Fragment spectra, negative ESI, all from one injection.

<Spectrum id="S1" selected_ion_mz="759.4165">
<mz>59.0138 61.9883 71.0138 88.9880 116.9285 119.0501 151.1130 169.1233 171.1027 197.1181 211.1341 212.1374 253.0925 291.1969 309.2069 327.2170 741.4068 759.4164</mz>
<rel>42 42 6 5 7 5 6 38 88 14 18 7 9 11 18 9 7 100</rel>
<ion>"C2H3O2-" "" "C3H3O2-" "C2HO4-" "" "C8H7O-" "C10H15O-" "C10H17O2-" "C9H15O3-" "C11H17O3-" "C12H19O3-" "" "C9H17O8-" "C18H27O3-" "C18H29O4-" "" "C38H61O14- loss of H2O" "C38H63O15- precursor"</ion>
</Spectrum>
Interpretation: Tentative composition C38H63O15-. Energy setting: 27.5.

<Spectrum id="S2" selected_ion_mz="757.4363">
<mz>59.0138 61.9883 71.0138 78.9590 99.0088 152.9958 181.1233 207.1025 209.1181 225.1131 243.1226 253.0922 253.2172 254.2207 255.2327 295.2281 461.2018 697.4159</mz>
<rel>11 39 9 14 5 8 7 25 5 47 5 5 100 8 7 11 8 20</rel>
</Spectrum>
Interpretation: Neutral losses: C2H4O2 to 697.4159. Small ions: 71.0138 C3H3O2-, 59.0138 C2H3O2-. No formula scored well. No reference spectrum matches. Energy setting: 27.5.

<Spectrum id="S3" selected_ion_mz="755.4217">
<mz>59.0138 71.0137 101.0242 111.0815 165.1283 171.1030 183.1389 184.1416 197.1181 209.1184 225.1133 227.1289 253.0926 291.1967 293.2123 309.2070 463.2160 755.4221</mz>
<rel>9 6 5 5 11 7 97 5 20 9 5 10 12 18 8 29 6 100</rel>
<ion>"C2H3O2-" "C3H3O2-" "C4H5O3-" "C7H11O-" "C11H17O-" "C9H15O3-" "C11H19O2-" "" "C11H17O3-" "C12H17O3-" "C12H17O4-" "C12H19O4-" "C9H17O8-" "C18H27O3-" "C18H29O3-" "C18H29O4-" "" "C39H63O14- precursor"</ion>
</Spectrum>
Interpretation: Tentative composition C39H63O14-. Energy setting: 27.5.

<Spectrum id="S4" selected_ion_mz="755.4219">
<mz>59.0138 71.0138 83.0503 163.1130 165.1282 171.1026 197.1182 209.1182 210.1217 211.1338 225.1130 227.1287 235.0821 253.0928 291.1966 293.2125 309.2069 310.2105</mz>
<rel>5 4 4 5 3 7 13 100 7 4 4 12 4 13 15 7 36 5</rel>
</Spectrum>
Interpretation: Formula candidates: C39H63O14-, score 0.82. Assuming C39H63O14-: assigned ions: 309.2069 C18H29O4-, 293.2125 C18H29O3-, 291.1966 C18H27O3-, 253.0928 C9H17O8-, 235.0821 C9H15O7-, 227.1287 C12H19O4-, 211.1338 C12H19O3-, 209.1182 C12H17O3-, 197.1182 C11H17O3-, 171.1026 C9H15O3-, 163.1130 C11H15O-, 83.0503 C5H7O-, 59.0138 C2H3O2-. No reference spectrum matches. Energy setting: 27.5.

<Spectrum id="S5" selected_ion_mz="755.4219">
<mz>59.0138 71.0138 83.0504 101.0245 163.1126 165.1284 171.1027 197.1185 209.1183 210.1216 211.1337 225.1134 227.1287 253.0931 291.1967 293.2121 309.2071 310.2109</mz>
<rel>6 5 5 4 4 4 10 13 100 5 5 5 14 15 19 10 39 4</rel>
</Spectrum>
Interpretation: Formula candidates: C39H63O14-, score 0.84. Assuming C39H63O14-: fragments: 309.2071 C18H29O4-, 293.2121 C18H29O3-, 291.1967 C18H27O3-, 253.0931 C9H17O8-, 227.1287 C12H19O4-, 225.1134 C12H17O4-, 211.1337 C12H19O3-, 209.1183 C12H17O3-, 197.1185 C11H17O3-, 171.1027 C9H15O3-, 163.1126 C11H15O-, 83.0504 C5H7O-, 71.0138 C3H3O2-, 59.0138 C2H3O2-. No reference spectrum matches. Energy setting: 27.5.

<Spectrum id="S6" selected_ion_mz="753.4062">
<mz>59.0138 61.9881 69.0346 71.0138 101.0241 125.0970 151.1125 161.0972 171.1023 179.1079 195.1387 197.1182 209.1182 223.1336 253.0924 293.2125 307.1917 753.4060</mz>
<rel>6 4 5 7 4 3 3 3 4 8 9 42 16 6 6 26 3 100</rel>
<ion>"C2H3O2-" "" "C4H5O-" "C3H3O2-" "C4H5O3-" "C8H13O-" "C10H15O-" "C11H13O-" "C9H15O3-" "C11H15O2-" "C12H19O2-" "C11H17O3-" "C12H17O3-" "C13H19O3-" "C9H17O8-" "C18H29O3-" "C18H27O4-" "C39H61O14- precursor"</ion>
</Spectrum>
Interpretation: Tentative composition C39H61O14-. Energy setting: 27.5.

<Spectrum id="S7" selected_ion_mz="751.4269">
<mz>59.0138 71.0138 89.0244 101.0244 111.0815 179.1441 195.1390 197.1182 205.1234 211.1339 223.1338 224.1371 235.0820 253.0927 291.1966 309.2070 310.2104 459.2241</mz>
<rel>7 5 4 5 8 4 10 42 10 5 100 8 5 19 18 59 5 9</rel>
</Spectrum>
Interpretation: Formula candidates: C40H63O13-, score 0.80. Assuming C40H63O13-: peaks explained: 459.2241 C22H35O10-, 309.2070 C18H29O4-, 291.1966 C18H27O3-, 253.0927 C9H17O8-, 235.0820 C9H15O7-, 223.1338 C13H19O3-, 211.1339 C12H19O3-, 205.1234 C13H17O2-, 197.1182 C11H17O3-, 195.1390 C12H19O2-, 179.1441 C12H19O-, 111.0815 C7H11O-, 101.0244 C4H5O3-, 71.0138 C3H3O2-, 59.0138 C2H3O2-. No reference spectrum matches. Energy setting: 27.5.

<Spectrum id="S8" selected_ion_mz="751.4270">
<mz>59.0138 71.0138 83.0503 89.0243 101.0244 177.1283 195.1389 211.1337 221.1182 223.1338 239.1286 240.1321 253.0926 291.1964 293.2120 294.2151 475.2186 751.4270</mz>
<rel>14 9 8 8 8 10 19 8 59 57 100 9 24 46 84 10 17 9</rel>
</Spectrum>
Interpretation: Formula candidates: C40H63O13-, score 0.86. Assuming C40H63O13-: fragment formulas: 475.2186 C22H35O11-, 293.2120 C18H29O3-, 291.1964 C18H27O3-, 253.0926 C9H17O8-, 239.1286 C13H19O4-, 223.1338 C13H19O3-, 221.1182 C13H17O3-, 211.1337 C12H19O3-, 195.1389 C12H19O2-, 177.1283 C12H17O-, 101.0244 C4H5O3-, 89.0243 C3H5O3-, 83.0503 C5H7O-, 71.0138 C3H3O2-, 59.0138 C2H3O2-. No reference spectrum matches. Energy setting: 27.5.

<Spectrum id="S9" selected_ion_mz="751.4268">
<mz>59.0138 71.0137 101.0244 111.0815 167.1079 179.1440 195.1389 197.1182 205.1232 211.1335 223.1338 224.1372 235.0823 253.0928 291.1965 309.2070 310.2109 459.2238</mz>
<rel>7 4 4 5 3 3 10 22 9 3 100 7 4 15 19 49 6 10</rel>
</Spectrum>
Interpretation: Formula candidates: C40H63O13-, score 0.79. Assuming C40H63O13-: assigned ions: 459.2238 C22H35O10-, 309.2070 C18H29O4-, 291.1965 C18H27O3-, 253.0928 C9H17O8-, 235.0823 C9H15O7-, 223.1338 C13H19O3-, 205.1232 C13H17O2-, 197.1182 C11H17O3-, 195.1389 C12H19O2-, 111.0815 C7H11O-, 101.0244 C4H5O3-, 71.0137 C3H3O2-, 59.0138 C2H3O2-. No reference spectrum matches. Energy setting: 27.5.

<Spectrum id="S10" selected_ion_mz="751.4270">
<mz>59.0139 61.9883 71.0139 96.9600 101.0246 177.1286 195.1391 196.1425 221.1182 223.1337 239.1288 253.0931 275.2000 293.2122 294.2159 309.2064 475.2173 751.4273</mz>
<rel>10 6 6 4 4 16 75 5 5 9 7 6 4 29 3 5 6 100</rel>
<ion>"C2H3O2-" "" "C3H3O2-" "" "C4H5O3-" "C12H17O-" "C12H19O2-" "" "C13H17O3-" "C13H19O3-" "C13H19O4-" "C9H17O8-" "" "C18H29O3-" "" "" "" "C40H63O13- precursor"</ion>
</Spectrum>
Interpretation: Tentative composition C40H63O13-. Energy setting: 27.5.

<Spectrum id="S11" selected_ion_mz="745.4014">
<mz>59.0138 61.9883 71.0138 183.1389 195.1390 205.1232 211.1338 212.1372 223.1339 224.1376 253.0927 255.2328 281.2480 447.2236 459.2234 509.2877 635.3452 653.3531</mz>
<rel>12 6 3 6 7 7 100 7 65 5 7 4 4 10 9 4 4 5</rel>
<ion>"C2H3O2-" "" "" "C11H19O2-" "C12H19O2-" "C13H17O2-" "C12H19O3-" "" "C13H19O3-" "" "C9H17O8-" "C16H31O2-" "" "C21H35O10-" "C22H35O10-" "" "C34H51O11-" "C34H53O12- loss of C3H8O3"</ion>
</Spectrum>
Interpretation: Tentative composition C37H61O15-. Energy setting: 27.5.

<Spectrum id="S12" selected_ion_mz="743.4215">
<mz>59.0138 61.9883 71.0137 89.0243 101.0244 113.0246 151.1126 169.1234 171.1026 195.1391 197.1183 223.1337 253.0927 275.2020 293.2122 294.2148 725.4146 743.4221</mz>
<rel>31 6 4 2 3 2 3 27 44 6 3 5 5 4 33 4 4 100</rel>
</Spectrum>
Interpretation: Small ions: 171.1026 C9H15O3-, 169.1234 C10H17O2-, 151.1126 C10H15O-, 101.0244 C4H5O3-, 71.0137 C3H3O2-, 59.0138 C2H3O2-. No formula scored well. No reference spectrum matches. Energy setting: 27.5.

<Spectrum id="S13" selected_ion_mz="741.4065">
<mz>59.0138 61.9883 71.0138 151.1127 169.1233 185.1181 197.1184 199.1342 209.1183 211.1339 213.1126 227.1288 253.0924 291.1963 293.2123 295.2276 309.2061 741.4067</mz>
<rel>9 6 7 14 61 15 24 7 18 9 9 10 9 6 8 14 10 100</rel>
<ion>"C2H3O2-" "" "C3H3O2-" "C10H15O-" "C10H17O2-" "C10H17O3-" "C11H17O3-" "C11H19O3-" "C12H17O3-" "C12H19O3-" "C11H17O4-" "C12H19O4-" "C9H17O8-" "C18H27O3-" "C18H29O3-" "C18H31O3-" "" "C38H61O14- precursor"</ion>
</Spectrum>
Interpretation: Ion C38H61O14-, likely [M-H]- of C38H62O14; structure open. Energy setting: 27.5.

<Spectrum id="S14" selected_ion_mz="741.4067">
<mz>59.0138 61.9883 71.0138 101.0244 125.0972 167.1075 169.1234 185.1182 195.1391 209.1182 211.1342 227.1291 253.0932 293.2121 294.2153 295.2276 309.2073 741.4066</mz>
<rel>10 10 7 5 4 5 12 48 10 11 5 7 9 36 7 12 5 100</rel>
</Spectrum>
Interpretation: Formula candidates: C38H61O14-, score 0.86. Assuming C38H61O14-: peaks explained: 309.2073 C18H29O4-, 295.2276 C18H31O3-, 293.2121 C18H29O3-, 253.0932 C9H17O8-, 227.1291 C12H19O4-, 211.1342 C12H19O3-, 209.1182 C12H17O3-, 195.1391 C12H19O2-, 185.1182 C10H17O3-, 169.1234 C10H17O2-, 167.1075 C10H15O2-, 125.0972 C8H13O-, 101.0244 C4H5O3-, 71.0138 C3H3O2-, 59.0138 C2H3O2-. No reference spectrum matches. Energy setting: 27.5.

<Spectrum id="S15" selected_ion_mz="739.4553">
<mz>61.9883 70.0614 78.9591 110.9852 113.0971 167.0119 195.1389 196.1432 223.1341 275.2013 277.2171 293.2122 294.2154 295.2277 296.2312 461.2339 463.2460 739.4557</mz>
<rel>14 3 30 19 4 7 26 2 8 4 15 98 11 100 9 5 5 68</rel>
<ion>"" "" "O3P-" "CH4O4P-" "C7H13O-" "C4H8O5P-" "C12H19O2-" "" "C13H19O3-" "C18H27O2-" "C18H29O2-" "C18H29O3-" "" "C18H31O3-" "" "" "C22H40O8P-" "C40H68O10P- precursor"</ion>
</Spectrum>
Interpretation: Tentative composition C40H68O10P-. Energy setting: 27.5.

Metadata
Species named by the depositors: Saraca dives
Mass spectrometer: Q Exactive
Study: Reference metabolome of Saraca dives, several tissues, redundant spectra removed
